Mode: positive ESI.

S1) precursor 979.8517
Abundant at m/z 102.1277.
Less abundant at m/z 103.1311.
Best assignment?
Ion formula probably C63H112NO6+. The selected precursor is its M+1 isotope peak. Eluted at 11.1 min. Collision energy 23.

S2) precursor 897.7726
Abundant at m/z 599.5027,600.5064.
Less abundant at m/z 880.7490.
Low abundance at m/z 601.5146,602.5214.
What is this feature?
Ion formula C57H102NO6+; adduct and structure open. The selected precursor is its M+1 isotope peak. Eluted at 11.4 min. Collision energy 23.

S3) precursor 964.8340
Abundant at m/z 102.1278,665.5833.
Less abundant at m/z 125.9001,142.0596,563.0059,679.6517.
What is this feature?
Ion formula probably C62H110NO6+. A better scan would help confirm this. Eluted at 11.2 min. Collision energy 23.

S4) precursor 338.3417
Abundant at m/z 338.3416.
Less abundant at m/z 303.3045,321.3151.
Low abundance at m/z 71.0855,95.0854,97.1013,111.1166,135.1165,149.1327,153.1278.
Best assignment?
Tentatively the lipid FA 22:1 amide (C22H43NO, [M+H]+). Eluted at 11.4 min. Collision energy 23.
Assigned peaks: 71.0855 = C5H11+; 95.0854 = C7H11+; 97.1013 = C7H13+; 111.1166 = C8H15+; 135.1165 = C10H15+; 149.1327 = C11H17+; 153.1278 = C10H17O+; 303.3045 = C22H39+ loss of H2O + NH3; 321.3151 = C22H41O+ loss of NH3; 338.3416 = C22H44NO+ precursor

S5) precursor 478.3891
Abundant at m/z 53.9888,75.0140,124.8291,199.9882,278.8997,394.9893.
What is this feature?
Ion formula probably C29H52NO4+. A better scan would help confirm this. Some main peaks are unassigned, so the spectrum may be mixed. The spectrum may be mixed. Eluted at 11.3 min. Collision energy 23.

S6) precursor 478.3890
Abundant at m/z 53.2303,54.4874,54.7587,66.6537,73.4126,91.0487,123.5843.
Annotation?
Ion formula probably C29H52NO4+. A better scan would help confirm this. Some main peaks are unassigned, so the spectrum may be mixed. The spectrum may be mixed. Eluted at 11.2 min. Collision energy 23.

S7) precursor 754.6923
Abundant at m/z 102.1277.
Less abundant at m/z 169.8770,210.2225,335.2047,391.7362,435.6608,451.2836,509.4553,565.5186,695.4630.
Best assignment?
Ion formula probably C46H92NO6+. Class: Glycerolipids. Eluted at 11.4 min. Collision energy 23.
Assigned peaks: 210.2225 = C14H28N+; 509.4553 = C32H61O4+; 565.5186 = C36H69O4+

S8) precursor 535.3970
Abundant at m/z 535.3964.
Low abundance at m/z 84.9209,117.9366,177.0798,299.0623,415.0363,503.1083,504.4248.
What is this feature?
Ion formula probably C30H56NaO6+. Another ion of the same compound would help confirm this. Eluted at 11.3 min. Collision energy 23.

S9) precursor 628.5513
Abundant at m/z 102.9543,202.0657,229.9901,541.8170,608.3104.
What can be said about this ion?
Ion formula probably C37H74NO6+. A better scan would help confirm this. Some main peaks are unassigned, so the spectrum may be mixed. Eluted at 11.2 min. Collision energy 23.

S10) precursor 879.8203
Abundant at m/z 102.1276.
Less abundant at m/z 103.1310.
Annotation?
Ion formula C55H108NO6+; adduct and structure open. The selected precursor is its M+1 isotope peak. Eluted at 11.4 min. Collision energy 23.

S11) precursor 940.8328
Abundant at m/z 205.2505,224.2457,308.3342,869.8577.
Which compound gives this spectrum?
Ion formula probably C60H110NO6+. Some main peaks are unassigned, so the spectrum may be mixed. Eluted at 11.4 min. Collision energy 23.

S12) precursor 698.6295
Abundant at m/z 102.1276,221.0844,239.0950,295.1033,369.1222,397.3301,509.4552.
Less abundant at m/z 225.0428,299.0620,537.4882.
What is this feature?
Ion formula C42H84NO6+; adduct and structure open. Eluted at 11.4 min. Collision energy 23.

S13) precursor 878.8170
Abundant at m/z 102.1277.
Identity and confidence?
Ion formula probably C55H108NO6+. Eluted at 11.4 min. Collision energy 23.

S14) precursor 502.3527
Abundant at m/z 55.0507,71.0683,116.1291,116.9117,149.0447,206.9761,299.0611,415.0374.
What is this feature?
Reads as siloxane background ion. A better scan would help confirm this. Eluted at 11.3 min. Collision energy 23.

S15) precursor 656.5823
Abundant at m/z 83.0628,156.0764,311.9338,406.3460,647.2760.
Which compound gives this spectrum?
Ion formula probably C39H78NO6+. A better scan would help confirm this. Some main peaks are unassigned, so the spectrum may be mixed. Eluted at 11.4 min. Collision energy 23.

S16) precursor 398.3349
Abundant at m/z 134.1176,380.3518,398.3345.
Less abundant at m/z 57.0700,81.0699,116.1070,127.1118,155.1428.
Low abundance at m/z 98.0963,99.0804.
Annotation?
Ion formula C24H45O4+; adduct and structure open. The selected precursor is its M+1 isotope peak. Eluted at 11.2 min. Collision energy 23.

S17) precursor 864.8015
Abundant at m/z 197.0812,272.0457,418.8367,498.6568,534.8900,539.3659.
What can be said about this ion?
Ion formula probably C54H106NO6+. Eluted at 11.4 min. Collision energy 23.

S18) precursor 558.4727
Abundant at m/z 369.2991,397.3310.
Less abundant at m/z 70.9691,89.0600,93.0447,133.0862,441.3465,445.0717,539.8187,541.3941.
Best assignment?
Ion formula probably C32H64NO6+. Eluted at 11.3 min. Collision energy 23.
Assigned peaks: 369.2991 = C22H41O4+; 397.3310 = C24H45O4+

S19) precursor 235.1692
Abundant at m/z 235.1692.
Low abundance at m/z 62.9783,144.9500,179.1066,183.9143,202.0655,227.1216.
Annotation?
Ion formula C15H23O2+; adduct and structure open. A better scan would help confirm this. Eluted at 11.4 min. Collision energy 23.

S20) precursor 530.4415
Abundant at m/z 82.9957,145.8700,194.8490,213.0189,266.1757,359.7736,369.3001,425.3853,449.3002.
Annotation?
Ion formula probably C30H60NO6+. A better scan would help confirm this. Eluted at 11.1 min. Collision energy 23.
Assigned peaks: 266.1757 = C15H24NO3+; 369.3001 = C22H41O4+

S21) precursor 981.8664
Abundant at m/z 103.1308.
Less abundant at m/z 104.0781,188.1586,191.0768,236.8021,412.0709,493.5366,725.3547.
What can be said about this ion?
Ion formula probably C63H114NO6+. The selected precursor is its M+1 isotope peak. Eluted at 11.4 min. Collision energy 23.

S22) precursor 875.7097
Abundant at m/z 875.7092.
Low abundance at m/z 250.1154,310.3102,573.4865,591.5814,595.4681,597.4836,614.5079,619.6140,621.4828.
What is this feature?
Ion formula C55H96NaO6+; adduct and structure open. Eluted at 11.4 min. Collision energy 23.

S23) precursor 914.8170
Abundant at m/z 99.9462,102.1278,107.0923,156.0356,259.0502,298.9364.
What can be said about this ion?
Ion formula probably C58H108NO6+. Some main peaks are unassigned, so the spectrum may be mixed. Eluted at 11.2 min. Collision energy 23.

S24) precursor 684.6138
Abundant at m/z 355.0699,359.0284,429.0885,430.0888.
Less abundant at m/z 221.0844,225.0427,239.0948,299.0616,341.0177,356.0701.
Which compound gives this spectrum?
Reads as siloxane background ion. The spectrum may be mixed. Eluted at 11.2 min. Collision energy 23.

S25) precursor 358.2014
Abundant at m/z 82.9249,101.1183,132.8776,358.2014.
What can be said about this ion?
Ion formula probably C21H28NO4+. Eluted at 11.3 min. Collision energy 23.

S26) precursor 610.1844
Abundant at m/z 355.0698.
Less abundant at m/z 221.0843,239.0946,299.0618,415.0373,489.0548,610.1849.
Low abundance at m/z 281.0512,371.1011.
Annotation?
Reads as siloxane background ion. Eluted at 11.3 min. Collision energy 23.

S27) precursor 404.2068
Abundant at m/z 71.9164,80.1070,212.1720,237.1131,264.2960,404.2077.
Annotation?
Ion formula probably C22H30NO6+. A better scan would help confirm this. Some main peaks are unassigned, so the spectrum may be mixed. Eluted at 11.2 min. Collision energy 23.

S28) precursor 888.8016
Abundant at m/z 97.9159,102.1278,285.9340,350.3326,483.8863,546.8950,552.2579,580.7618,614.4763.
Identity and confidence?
Ion formula probably C56H106NO6+. Some main peaks are unassigned, so the spectrum may be mixed. Eluted at 11.2 min. Collision energy 23.

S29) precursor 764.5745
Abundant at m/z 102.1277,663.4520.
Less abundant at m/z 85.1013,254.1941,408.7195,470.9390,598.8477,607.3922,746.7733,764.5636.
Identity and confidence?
No annotation. Eluted at 11.2 min. Collision energy 23.

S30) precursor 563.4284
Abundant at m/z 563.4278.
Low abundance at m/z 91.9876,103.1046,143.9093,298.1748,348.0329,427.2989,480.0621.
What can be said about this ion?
Ion formula probably C32H60NaO6+. A better scan would help confirm this. Eluted at 11.1 min. Collision energy 23.

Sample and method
Source: Homo sapiens
Acquired on: Thermo Orbitrap Exploris 240
Study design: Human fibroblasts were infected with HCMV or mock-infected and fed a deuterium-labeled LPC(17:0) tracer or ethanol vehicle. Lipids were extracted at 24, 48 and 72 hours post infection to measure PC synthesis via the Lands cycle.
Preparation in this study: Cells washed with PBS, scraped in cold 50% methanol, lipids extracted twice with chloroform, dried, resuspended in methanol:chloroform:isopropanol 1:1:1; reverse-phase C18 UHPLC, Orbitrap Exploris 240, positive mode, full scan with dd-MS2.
This injection: strain: HFF-hTERT fibroblasts; treatment: mock infection; material: cultured fibroblast cells; time: 24 hours post infection
Dataset: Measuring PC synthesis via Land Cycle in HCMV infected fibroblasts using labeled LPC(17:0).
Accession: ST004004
